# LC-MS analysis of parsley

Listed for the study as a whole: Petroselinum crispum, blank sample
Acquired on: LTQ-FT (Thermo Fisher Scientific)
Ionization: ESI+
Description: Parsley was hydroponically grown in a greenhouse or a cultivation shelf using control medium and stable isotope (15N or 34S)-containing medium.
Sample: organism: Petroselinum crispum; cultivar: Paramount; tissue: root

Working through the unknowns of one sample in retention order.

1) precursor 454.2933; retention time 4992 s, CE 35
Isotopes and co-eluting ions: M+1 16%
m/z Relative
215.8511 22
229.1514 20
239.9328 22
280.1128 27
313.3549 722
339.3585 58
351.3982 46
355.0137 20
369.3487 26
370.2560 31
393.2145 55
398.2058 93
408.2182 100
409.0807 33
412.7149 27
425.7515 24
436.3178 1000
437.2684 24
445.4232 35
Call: Best ion formula, uncertain: C21H45NO7P+. A better scan would help confirm this. Some main peaks are unassigned, so the spectrum may be mixed.

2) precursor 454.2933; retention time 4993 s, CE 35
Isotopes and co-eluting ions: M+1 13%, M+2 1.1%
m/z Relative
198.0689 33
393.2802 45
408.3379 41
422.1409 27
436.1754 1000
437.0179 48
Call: Best ion formula, uncertain: C21H45NO7P+. A better scan would help confirm this. Some main peaks are unassigned, so the spectrum may be mixed.

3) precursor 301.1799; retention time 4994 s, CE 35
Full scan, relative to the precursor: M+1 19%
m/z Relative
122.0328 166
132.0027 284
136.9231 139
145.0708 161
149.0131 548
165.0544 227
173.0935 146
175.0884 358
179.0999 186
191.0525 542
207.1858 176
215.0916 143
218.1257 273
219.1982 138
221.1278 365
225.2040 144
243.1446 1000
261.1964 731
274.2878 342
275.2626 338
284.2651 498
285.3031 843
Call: Not annotated.

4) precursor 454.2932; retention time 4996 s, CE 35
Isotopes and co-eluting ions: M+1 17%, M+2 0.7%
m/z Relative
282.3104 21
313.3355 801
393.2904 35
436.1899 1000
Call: Best ion formula, uncertain: C21H45NO7P+. Some main peaks are unassigned, so the spectrum may be mixed.

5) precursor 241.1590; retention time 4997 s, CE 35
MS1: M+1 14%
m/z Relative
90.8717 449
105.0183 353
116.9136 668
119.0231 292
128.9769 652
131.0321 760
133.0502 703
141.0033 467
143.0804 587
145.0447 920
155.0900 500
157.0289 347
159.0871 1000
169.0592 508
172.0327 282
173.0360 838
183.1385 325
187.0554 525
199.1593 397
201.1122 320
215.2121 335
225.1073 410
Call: Not annotated.

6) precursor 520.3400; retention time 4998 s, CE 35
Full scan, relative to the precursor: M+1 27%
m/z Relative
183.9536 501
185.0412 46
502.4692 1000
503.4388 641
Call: Best ion formula, uncertain: C26H51NO7P+. Some main peaks are unassigned, so the spectrum may be mixed.

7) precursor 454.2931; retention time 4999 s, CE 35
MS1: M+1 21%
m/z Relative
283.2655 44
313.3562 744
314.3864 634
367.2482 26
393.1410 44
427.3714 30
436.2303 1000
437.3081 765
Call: Best ion formula, uncertain: C21H45NO7P+. A better scan would help confirm this. Some main peaks are unassigned, so the spectrum may be mixed.

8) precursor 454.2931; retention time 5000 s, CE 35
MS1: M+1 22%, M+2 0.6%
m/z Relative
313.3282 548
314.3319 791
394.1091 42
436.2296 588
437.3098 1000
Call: Best ion formula, uncertain: C21H45NO7P+. Some main peaks are unassigned, so the spectrum may be mixed.
